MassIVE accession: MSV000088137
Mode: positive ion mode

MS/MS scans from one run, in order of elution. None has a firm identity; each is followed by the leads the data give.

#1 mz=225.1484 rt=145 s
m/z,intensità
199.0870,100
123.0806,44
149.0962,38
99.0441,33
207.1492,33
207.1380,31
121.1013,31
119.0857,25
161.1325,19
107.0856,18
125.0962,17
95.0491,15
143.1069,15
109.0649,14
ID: Ion formula C13H21O3+; adduct and structure open.

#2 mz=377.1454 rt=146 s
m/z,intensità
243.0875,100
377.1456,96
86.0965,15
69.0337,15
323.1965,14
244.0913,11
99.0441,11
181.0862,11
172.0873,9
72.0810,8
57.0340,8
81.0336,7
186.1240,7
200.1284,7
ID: Tentatively Riboflavin, Cc1cc2nc3c(=O)[nH]c(=O)nc-3n(CC(O)C(O)C(O)CO)c2cc1C (C17H20N4O6, [M+H]+).
Chance of each structure for C17H20N4O6 [M+H]+: Riboflavin, Cc1cc2nc3c(=O)[nH]c(=O)nc-3n(CC(O)C(O)C(O)CO)c2cc1C: 0.62; Cc1cc2nc(-c3nnco3)c(=O)n(CC(O)C(O)C(O)CO)c2cc1C: 0.11; Cc1cccc2c1nc1c(=O)n(C)c(=O)nc-1n2CC(O)C(O)C(O)CO: 0.08; Cc1cc2nc3[nH]c(=O)n(CC(O)C(O)C(O)CO)c(=O)c3nc2cc1C: 0.08; not listed: 0.11

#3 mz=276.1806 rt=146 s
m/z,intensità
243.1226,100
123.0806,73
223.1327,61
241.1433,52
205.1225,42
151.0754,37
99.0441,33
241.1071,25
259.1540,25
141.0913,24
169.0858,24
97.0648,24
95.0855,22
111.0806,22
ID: Likely formula C13H22O5 ([M+NH4]+, ion C13H26NO5+).

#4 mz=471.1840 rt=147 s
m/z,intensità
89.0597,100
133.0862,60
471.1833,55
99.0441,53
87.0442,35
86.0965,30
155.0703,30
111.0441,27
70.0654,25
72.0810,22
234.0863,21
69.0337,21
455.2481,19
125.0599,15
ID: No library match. No confident formula. By mass alone: 133.0862 C6H13O3+, 99.0441 C5H7O2+, 89.0597 C4H9O2+, 87.0442 C4H7O2+, 86.0965 C5H12N+. Possible markers: 133.0862 (polyethylene glycol unit), 89.0597 (polyethylene glycol unit), 86.0965 (leucine or isoleucine immonium).

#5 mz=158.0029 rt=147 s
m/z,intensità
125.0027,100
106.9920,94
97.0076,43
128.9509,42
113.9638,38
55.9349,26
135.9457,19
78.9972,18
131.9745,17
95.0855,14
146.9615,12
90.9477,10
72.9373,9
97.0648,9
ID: Probably not a sample metabolite as such: iron adduct ion, FeC5H10O2+. This scan alone may not settle the call.

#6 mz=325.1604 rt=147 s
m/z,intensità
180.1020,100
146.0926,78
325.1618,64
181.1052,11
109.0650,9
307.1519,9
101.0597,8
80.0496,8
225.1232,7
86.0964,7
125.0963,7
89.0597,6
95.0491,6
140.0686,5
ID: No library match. No confident formula. By mass alone: 146.0926 C5H12N3O2+, 109.0650 C7H9O+, 101.0597 C5H9O2+, 86.0964 C5H12N+, 80.0496 C5H6N+.

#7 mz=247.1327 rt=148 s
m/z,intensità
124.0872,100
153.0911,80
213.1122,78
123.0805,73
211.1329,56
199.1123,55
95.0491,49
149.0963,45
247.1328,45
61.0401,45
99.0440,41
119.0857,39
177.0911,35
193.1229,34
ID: Ion formula C15H19O3+; adduct and structure open.

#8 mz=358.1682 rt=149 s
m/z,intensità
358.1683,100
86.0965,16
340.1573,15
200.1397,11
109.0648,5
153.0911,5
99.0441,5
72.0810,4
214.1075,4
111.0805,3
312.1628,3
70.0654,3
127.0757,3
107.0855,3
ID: Ion formula probably C17H28NO5S+.
Chance of each structure for C17H27NO5S [M+H]+: Cc1ccc(S(=O)(=O)OCCCCCNC(=O)OC(C)(C)C)cc1: 0.21; not listed: 0.79

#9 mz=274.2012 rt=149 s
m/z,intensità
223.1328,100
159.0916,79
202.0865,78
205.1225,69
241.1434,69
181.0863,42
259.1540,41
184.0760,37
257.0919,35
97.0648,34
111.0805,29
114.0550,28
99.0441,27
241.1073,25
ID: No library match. No confident formula. By mass alone: 159.0916 C10H11N2+, 114.0550 C5H8NO2+, 111.0805 C7H11O+, 99.0441 C5H7O2+, 97.0648 C6H9O+. Possible markers: 159.0916 (tryptophan immonium).

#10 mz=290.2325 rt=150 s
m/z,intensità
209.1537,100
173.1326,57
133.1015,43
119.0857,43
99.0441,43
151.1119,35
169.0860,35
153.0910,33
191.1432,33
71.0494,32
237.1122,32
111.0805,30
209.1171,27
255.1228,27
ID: Ion formula probably C15H32NO4+.

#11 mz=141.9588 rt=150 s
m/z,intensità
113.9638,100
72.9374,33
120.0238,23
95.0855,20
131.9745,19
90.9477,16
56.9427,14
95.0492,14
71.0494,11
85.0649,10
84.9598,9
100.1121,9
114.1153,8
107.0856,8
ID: Probably not a sample metabolite as such: iron adduct ion, FeC3H4NO2+.

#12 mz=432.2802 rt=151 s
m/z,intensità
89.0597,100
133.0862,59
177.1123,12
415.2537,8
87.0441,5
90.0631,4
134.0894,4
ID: Likely Nonaethylene glycol, OCCOCCOCCOCCOCCOCCOCCOCCOCCO (C18H38O10, [M+NH4]+).
Chance of each structure for C18H38O10 [M+NH4]+: Nonaethylene glycol, OCCOCCOCCOCCOCCOCCOCCOCCOCCO: 0.88; not listed: 0.12

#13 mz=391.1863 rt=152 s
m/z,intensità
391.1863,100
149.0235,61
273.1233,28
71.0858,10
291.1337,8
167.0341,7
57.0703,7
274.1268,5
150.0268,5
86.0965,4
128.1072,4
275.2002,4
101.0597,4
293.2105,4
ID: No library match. Formula candidates: C20H27N2O6+ 0.71. If right, neutral C20H26N2O6, [M+H]+. By mass alone: 128.1072 C7H14NO+, 101.0597 C5H9O2+, 86.0965 C5H12N+, 71.0858 C5H11+, 57.0703 C4H9+.

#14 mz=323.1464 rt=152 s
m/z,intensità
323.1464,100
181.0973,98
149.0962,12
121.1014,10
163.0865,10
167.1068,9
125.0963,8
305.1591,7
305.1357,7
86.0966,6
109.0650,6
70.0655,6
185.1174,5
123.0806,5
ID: Ion formula probably C13H19N6O4+. This scan alone may not settle the call.
Chance of each structure for C13H18N6O4 [M+H]+: CCN(CC)CCNc1n[n+]([O-])c2cc([N+](=O)[O-])ccc2[n+]1[O-]: 0.27; not listed: 0.73

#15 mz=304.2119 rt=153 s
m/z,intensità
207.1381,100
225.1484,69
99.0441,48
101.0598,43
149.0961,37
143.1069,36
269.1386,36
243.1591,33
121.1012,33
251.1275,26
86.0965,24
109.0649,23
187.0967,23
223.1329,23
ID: Ion formula probably C15H30NO5+.
